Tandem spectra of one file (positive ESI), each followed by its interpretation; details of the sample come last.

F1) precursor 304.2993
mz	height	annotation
58.066	12	C3H8N+
59.061	12
80.948	3
90.977	16
91.054	48	C7H7+
92.057	2
101.071	29
113.060	2
122.845	2
131.086	2	C10H11+
212.238	23	C14H30N+
304.299	100	precursor
Likely Benzododecinium, CCCCCCCCCCCC[N+](C)(C)Cc1ccccc1 or a close isomer (C21H38N, [M]+). Estimated probability 0.73. tR 311 s.
Ranked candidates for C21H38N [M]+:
Benzododecinium, CCCCCCCCCCCC[N+](C)(C)Cc1ccccc1 (0.73)
none of these (0.27)

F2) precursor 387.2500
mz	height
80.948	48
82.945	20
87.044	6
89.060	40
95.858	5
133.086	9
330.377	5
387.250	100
Tentative composition C22H36NaO4+. This scan alone may not settle the call. tR 312 s.

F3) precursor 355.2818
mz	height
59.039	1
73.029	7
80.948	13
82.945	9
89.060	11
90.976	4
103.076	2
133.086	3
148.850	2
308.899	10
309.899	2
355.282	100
Ion formula C19H40NaO4+; adduct and structure open. This ion alone may not settle the call. tR 314 s.

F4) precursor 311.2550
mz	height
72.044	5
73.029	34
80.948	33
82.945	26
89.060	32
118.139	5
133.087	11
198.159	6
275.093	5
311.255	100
Tentative composition C17H36NaO3+. This ion alone may not settle the call. tR 314 s.

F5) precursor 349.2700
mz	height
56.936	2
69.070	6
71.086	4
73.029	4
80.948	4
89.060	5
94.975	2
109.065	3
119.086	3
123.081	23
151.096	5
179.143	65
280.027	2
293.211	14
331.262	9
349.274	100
Candidate ion formulas, none certain: C17H37N2O5+ (68% of fragment height); C20H38NaO3+ (73% of fragment height). By mass alone: 123.081 C8H11O+, 89.060 C4H9O2+, 73.029 C3H5O2+, 71.086 C5H11+, 69.070 C5H9+. tR 315 s.

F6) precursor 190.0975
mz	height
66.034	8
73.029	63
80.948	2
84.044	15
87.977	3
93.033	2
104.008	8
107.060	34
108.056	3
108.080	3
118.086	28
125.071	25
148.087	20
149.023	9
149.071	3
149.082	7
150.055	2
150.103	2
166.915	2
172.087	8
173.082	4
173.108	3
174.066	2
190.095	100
Neutral losses: H2O to 172.087, C2H2O to 148.087. By mass alone: 172.087 C10H10N3+, 107.060 C6H7N2+, 84.044 C4H6NO+, 66.034 C4H4N+. Often a marker: 84.044 (glutamate or glutamine fragment); isomers are possible. tR 316 s.

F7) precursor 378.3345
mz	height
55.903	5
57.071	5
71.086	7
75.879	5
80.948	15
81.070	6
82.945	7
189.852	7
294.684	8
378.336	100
Tentative composition C22H45NNaO2+. This ion alone may not settle the call. tR 317 s.

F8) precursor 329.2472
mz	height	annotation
67.055	17	C5H7+
73.029	6	C3H5O2+
79.055	7	C6H7+
80.948	30
81.070	19	C6H9+
82.945	18
89.060	12
91.054	15	C7H7+
93.070	26	C7H9+
95.085	18	C7H11+
105.070	13	C8H9+
107.086	17	C8H11+
109.101	14	C8H13+
117.070	7	C9H9+
119.086	24	C9H11+
121.101	24	C9H13+
123.117	7	C9H15+
131.086	14	C10H11+
133.101	27	C10H13+
135.117	7	C10H15+
145.101	15	C11H13+
147.117	16	C11H15+
159.117	7	C12H15+
161.132	28	C12H17+
173.132	11	C13H17+
175.112	5	C12H15O+
175.148	8	C13H19+
187.148	5	C14H19+
189.128	5	C13H17O+
193.121	6	C12H17O2+
201.164	6	C15H21+
215.181	5	C16H23+
233.156	5
269.226	5	C20H29+
311.236	7	C22H31O+
329.247	100	precursor
Ion formula C22H33O2+; adduct and structure open. Estimated probability 1.00. tR 318 s.

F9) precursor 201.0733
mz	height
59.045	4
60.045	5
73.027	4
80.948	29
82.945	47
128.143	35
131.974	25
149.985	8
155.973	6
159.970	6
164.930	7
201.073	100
Reads as inorganic or metal-containing ion. Estimated probability 0.80. tR 319 s.

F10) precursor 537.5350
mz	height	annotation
80.948	2
281.295	31	C18H37N2+
282.279	100	C18H36NO+
283.282	9
299.305	19	C18H39N2O+
300.307	2
457.348	5
537.536	4	precursor
Tentatively N-[2-(hexadecanoylamino)ethyl]hexadecanamide, CCCCCCCCCCCCCCCC(=O)NCCNC(=O)CCCCCCCCCCCCCCC or a related isomer (C34H68N2O2, [M+H]+). Estimated probability 0.68. tR 320 s.
Ranked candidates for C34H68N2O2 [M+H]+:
N-[2-(hexadecanoylamino)ethyl]hexadecanamide, CCCCCCCCCCCCCCCC(=O)NCCNC(=O)CCCCCCCCCCCCCCC (0.68)
none of these (0.32)

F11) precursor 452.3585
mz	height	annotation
56.990	3
57.070	20	C4H9+
71.086	31	C5H11+
73.029	49	C3H5O2+
75.993	4
80.948	30
82.945	14
85.101	18	C6H13+
89.060	100	C4H9O2+
133.086	53	C6H13O3+
151.096	4
155.070	6	C8H11O3+
163.133	6	C8H19O3+
177.113	7	C8H17O4+
239.150	40	C10H23O6+
407.338	17	C22H47O6+
441.040	4
Ion C23H50NO7+, likely [M+NH4]+ of C23H46O7; structure open. Estimated probability 0.87. tR 320 s.
Ranked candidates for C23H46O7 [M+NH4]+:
CCCCCCCCCCCCOCCOCCOCCOCCOCCOC=O (in silico) (0.09)
C=CCCCCCCCCCOCCOCCOCCOCCOCCOCCO (0.07)
none of these (0.84)

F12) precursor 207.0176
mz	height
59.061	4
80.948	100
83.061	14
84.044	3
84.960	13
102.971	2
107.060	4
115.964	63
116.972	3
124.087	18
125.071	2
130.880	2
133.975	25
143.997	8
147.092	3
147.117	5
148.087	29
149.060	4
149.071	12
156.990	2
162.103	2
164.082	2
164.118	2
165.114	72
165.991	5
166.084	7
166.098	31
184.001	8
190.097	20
By mass alone: 83.061 C4H7N2+. tR 321 s.

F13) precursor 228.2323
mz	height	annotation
55.055	7	C4H7+
56.050	1	C3H6N+
57.070	6	C4H9+
67.055	1	C5H7+
69.070	12	C5H9+
70.065	11	C4H8N+
71.086	3	C5H11+
80.948	2
81.070	1	C6H9+
83.086	10	C6H11+
84.081	16	C5H10N+
85.915	1
90.977	2
95.085	1	C7H11+
97.101	6	C7H13+
99.008	2
116.952	3
117.960	1
118.967	2
119.975	14
133.908	1
134.963	2
141.984	1
145.955	1
163.965	16
186.982	2
210.221	2	C14H28N+
228.232	100	precursor
Ion C14H30NO+, likely [M+H]+ of C14H29NO; structure open. Estimated probability 0.88. tR 322 s.

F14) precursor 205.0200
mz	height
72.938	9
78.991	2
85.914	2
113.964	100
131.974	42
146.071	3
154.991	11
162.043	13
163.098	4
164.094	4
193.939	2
Reads as inorganic or metal-containing ion. Estimated probability 0.80. tR 322 s.

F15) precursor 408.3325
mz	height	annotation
52.942	2
57.070	12	C4H9+
71.086	9	C5H11+
73.029	22	C3H5O2+
80.948	14
85.102	8	C6H13+
89.060	100
90.994	2
97.101	2
107.070	5	C4H11O3+
113.000	13
133.086	47
151.097	5	C6H15O4+
169.026	11
177.113	5
193.918	2
195.123	79	C8H19O5+
354.252	2
Tentatively 2-[2-[2-(2-dodecoxyethoxy)ethoxy]ethoxy]ethyl formate, CCCCCCCCCCCCOCCOCCOCCOCCOC=O or a related isomer (C21H42O6, [M+NH4]+). Estimated probability 0.69. tR 323 s.
Ranked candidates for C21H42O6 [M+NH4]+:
2-[2-[2-(2-dodecoxyethoxy)ethoxy]ethoxy]ethyl formate, CCCCCCCCCCCCOCCOCCOCCOCCOC=O (0.69)
none of these (0.31)

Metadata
Source given for the study: environmental samples
MS platform: Q Exactive
Preparation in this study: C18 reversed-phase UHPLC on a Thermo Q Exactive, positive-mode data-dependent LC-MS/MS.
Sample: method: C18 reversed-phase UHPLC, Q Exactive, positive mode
Study: EMP 500 Metabolomics
